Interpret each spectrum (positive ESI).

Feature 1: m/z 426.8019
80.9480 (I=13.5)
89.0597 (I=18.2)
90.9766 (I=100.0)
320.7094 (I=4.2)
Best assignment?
Reads as inorganic or metal-containing ion. Estimated probability 0.80. Observed at 382 s.

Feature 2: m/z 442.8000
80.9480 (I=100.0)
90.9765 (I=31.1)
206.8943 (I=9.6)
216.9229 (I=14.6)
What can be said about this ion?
Reads as inorganic or metal-containing ion. Estimated probability 0.80. Observed at 445 s.

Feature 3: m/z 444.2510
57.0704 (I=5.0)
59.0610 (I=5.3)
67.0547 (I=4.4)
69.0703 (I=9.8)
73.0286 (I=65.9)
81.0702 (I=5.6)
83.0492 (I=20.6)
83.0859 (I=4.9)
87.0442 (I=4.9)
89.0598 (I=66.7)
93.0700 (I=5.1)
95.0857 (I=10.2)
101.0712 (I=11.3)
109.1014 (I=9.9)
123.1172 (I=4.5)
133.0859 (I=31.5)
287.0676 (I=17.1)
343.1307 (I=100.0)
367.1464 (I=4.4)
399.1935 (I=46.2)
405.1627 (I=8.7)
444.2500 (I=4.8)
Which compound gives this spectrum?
Mass differences fit C2H7N to 399.1935. Tentative formulas, best first: C22H39NO6P+ (89% of fragment height). If right, neutral C22H38NO6P, [M+H]+. Assuming C22H39NO6P+: assigned ions: 399.1935 C20H32O6P+, 343.1307 C16H24O6P+, 287.0676 C12H16O6P+, 123.1172 C9H15+, 109.1014 C8H13+, 95.0857 C7H11+, 93.0700 C7H9+, 87.0442 C4H7O2+, 83.0859 C6H11+, 83.0492 C5H7O+, 81.0702 C6H9+, 73.0286 C3H5O2+, 69.0703 C5H9+, 67.0547 C5H7+, 57.0704 C4H9+. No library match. Observed at 264 s.

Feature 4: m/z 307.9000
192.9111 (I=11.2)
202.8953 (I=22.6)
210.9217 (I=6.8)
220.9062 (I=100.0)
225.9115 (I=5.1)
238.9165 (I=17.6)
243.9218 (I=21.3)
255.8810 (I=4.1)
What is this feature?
Reads as inorganic or metal-containing ion. Estimated probability 0.80. Observed at 495 s.

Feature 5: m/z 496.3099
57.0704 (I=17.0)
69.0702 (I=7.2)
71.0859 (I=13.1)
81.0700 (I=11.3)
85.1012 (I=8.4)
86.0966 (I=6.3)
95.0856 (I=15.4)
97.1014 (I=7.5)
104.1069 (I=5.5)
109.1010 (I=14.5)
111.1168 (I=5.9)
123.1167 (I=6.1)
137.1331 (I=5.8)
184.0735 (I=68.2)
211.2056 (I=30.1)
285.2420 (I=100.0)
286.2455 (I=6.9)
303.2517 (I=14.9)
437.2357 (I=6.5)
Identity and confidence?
Fragments with one fitting formula: 123.1167 C9H15+, 111.1168 C8H15+, 109.1010 C8H13+, 104.1069 C5H14NO+, 97.1014 C7H13+, 95.0856 C7H11+, 86.0966 C5H12N+, 85.1012 C6H13+, 81.0700 C6H9+, 71.0859 C5H11+, 69.0702 C5H9+, 57.0704 C4H9+. Formula: undetermined. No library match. Observed at 253 s.

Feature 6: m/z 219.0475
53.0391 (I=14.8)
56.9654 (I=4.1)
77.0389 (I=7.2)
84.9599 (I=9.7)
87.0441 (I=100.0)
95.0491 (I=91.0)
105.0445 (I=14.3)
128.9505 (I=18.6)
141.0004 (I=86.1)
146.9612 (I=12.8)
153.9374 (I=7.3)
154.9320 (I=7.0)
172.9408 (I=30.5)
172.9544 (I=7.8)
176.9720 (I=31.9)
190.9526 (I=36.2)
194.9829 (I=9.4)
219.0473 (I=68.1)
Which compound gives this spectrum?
[M+H]+ of C12H10O2S; probably Diphenylsulfone, O=S(=O)(c1ccccc1)c1ccccc1 or a near isomer. Likely class: Benzene and substituted derivatives. Estimated probability 0.77. Observed at 515 s.
Peak assignments: m/z 53.0391 C4H5+ | m/z 77.0389 C6H5+ | m/z 87.0441 C4H7O2+ | m/z 95.0491 C6H7O+ | m/z 141.0004 C6H5O2S+ (loss of C6H6) | m/z 219.0473 C12H11O2S+ (precursor)
Candidates for C12H10O2S [M+H]+, with the chance of each: Diphenylsulfone, O=S(=O)(c1ccccc1)c1ccccc1 (43%) | something else (57%)

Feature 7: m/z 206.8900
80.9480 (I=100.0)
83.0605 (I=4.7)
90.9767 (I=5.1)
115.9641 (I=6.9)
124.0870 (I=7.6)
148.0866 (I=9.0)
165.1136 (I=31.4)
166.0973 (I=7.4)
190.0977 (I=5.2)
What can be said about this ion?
Formula: undetermined. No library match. Observed at 434 s.

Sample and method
Source given for the study: environmental samples
Instrument: Q Exactive
Preparation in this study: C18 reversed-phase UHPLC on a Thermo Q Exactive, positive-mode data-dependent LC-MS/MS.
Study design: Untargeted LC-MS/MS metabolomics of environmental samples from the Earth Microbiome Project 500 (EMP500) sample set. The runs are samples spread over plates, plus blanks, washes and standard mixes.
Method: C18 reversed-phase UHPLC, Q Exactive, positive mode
Data set: EMP 500 Metabolomics
Repository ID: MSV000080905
